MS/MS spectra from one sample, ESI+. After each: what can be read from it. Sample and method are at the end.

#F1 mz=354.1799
# above 60% of base peak
354.1782 [C18H25N3NaO3+ (precursor)]
# 25-60%
308.9043
# 5-25%
81.0707 [C6H9+] 86.0972 [C5H12N+] 119.0867 146.0611 [C9H8NO+] 162.0567 163.0601 177.0566 [C13H7N+•] 230.1422 [C14H18N2O+•]
Call: C18H25N3NaO3+; most likely C18H25N3O3 as [M+Na]+. No structure assigned. Class: Carboxylic acids and derivatives. Another ion of the same compound would help confirm this. It comes off at 3.1 min.

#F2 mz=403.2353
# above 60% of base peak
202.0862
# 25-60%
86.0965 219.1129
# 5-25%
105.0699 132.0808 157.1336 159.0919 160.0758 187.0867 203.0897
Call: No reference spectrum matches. Formula: undetermined. Small ions: 159.0919 C10H11N2+, 132.0808 C9H10N+, 105.0699 C8H9+, 86.0965 C5H12N+. It comes off at 3.1 min.

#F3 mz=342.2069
# above 60% of base peak
211.1118 [C15H15O+]
# 25-60%
119.0856 [C9H11+] 183.0806 [C13H11O+] 183.1168 [C14H15+]
# 5-25%
86.0965 [C5H12N+] 105.0336 [C7H5O+] 155.0855 [C12H11+] 168.0934 [C13H12+•] 212.1152 296.2000 [C20H26NO+ (CH2O2 lost)]
Call: Best ion formula, uncertain: C21H28NO3+. It comes off at 3.1 min.

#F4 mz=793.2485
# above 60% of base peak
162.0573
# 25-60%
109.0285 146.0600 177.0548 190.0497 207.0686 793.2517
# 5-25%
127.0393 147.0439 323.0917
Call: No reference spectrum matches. Formula: undetermined. It comes off at 3.1 min.

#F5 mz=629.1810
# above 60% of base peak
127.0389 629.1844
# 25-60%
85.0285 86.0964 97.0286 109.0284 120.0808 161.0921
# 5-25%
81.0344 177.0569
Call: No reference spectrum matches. Formula: undetermined. Small ions: 120.0808 C8H10N+, 86.0964 C5H12N+, 85.0285 C4H5O2+, 81.0344 C5H5O+. It comes off at 3.1 min.

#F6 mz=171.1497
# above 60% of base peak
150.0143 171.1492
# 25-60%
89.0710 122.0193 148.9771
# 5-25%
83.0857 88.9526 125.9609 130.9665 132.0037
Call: Best ion formula, uncertain: C9H19N2O+. The call may need more than this one scan. Some main peaks are unassigned, so the spectrum may be mixed. It comes off at 3.1 min.

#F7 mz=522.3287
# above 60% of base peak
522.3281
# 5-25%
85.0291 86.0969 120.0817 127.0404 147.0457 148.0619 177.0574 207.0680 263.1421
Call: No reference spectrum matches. Formula: undetermined. Small ions: 120.0817 C8H10N+, 86.0969 C5H12N+, 85.0291 C4H5O2+. It comes off at 3.1 min.

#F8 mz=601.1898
# above 60% of base peak
161.0598 [C10H9O2+] 409.1105
# 25-60%
133.0650 [C9H9O+] 184.0494 [C10H9NaO2+•] 215.0679 [C11H12NaO3+] 407.0952 601.1877 [C28H34NaO13+ (precursor)]
# 5-25%
105.0699 [C8H9+] 193.0859 [C11H13O3+] 410.1134
Call: C28H34NaO13+; most likely C28H34O13 as [M+Na]+. No structure assigned. This scan alone may not settle the call. It comes off at 3.1 min.
Ranked candidates for C28H34O13 [M+Na]+: COc1cc(C=CCOC2OC(COC(=O)C=Cc3cc(OC)c(O)c(OC)c3)C(O)C(O)C2O)cc(OC)c1O (in silico) 14% | not listed 86%

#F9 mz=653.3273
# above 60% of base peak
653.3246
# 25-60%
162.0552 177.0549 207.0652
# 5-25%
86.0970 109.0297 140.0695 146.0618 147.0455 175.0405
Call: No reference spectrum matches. Formula: undetermined. Small ions: 86.0970 C5H12N+. It comes off at 3.2 min.

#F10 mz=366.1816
# above 60% of base peak
202.0861 [C12H12NO2+]
# 25-60%
120.0808 [C8H10N+] 219.1129 [C12H15N2O2+]
# 5-25%
132.0807 [C9H10N+] 159.0917 [C10H11N2+] 160.0757 [C10H10NO+] 175.0865 [C10H11N2O+] 203.0896 220.1162 366.1808 [C21H24N3O3+ (precursor)]
Call: Likely COC(=O)C(Cc1c[nH]c2ccccc12)NC(=O)C(N)Cc1ccccc1 or a close isomer (C21H23N3O3, [M+H]+). Class: Carboxylic acids and derivatives. It comes off at 3.2 min.
Ranked candidates for C21H23N3O3 [M+H]+: COC(=O)C(Cc1c[nH]c2ccccc12)NC(=O)C(N)Cc1ccccc1 75% | not listed 25%

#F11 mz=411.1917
# above 60% of base peak
177.0546 [C10H9O3+ feruloyl acylium]
# 25-60%
147.0440 [C9H7O2+ coumaroyl acylium] 235.1441 [C13H19N2O2+]
# 5-25%
145.0284 [C9H5O2+] 178.0579 218.1177 [C13H16NO2+] 236.1474 265.1542 [C14H21N2O3+]
# below 5%
148.0473 266.1579
Call: [M+H]+ of C23H26N2O5, probably COc1cc(C=CC(=O)NCCCCNC(=O)C=Cc2ccc(O)cc2)ccc1O. Class: Cinnamic acids and derivatives. It comes off at 3.2 min.
Ranked candidates for C23H26N2O5 [M+H]+: COc1cc(C=CC(=O)NCCCCNC(=O)C=Cc2ccc(O)cc2)ccc1O 71% | Coumaroyl feruloylputrescine, COc1cc(C=CC(=O)N(CCCCN)C(=O)C=Cc2ccc(O)cc2)ccc1O 4% | not listed 25%

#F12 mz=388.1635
# above 60% of base peak
388.1633 [C21H23N3NaO3+ (precursor)]
# 25-60%
86.0965 [C5H12N+]
# 5-25%
146.1176 [C7H16NO2+] 217.1367
# below 5%
89.0604 104.0537 172.1176 225.1254 [C14H18NaO+] 245.1351 259.2051
Call: Likely COC(=O)C(Cc1c[nH]c2ccccc12)NC(=O)C(N)Cc1ccccc1 or a close isomer (C21H23N3O3, [M+Na]+). Class: Carboxylic acids and derivatives. Another ion of the same compound would help confirm this. It comes off at 3.2 min.

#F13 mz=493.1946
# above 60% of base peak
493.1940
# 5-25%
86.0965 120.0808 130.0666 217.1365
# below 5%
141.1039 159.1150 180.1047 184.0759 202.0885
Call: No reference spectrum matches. Formula: undetermined. Small ions: 120.0808 C8H10N+, 86.0965 C5H12N+. It comes off at 3.2 min.

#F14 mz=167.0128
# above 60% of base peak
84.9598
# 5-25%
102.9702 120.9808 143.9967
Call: Likely calcium adduct ion: CaC5H7N2O2+. It comes off at 3.2 min.

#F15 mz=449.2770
# above 60% of base peak
120.0808 [C8H10N+]
# 25-60%
146.1175 [C7H16NO2+]
# 5-25%
86.0964 [C5H12N+] 121.0841 177.1021 [C10H13N2O+] 202.0864 [C12H12NO2+] 203.1241 219.1167 [C17H15+] 293.1850 [C16H25N2O3+] 304.1660 [C16H22N3O3+]
Call: Best ion formula, uncertain: C23H37N4O5+. It comes off at 3.2 min.

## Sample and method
Organism or sample type: Zea mays with Bacillus subtilis
MS platform: Q-Exactive
Preparation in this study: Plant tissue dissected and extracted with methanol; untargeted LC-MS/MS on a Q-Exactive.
Extract: methanol
Material: corn plant tissue
Treatment: Bacillus subtilis inoculation
Data set: Corn-Bacillus Interaction V
Tags: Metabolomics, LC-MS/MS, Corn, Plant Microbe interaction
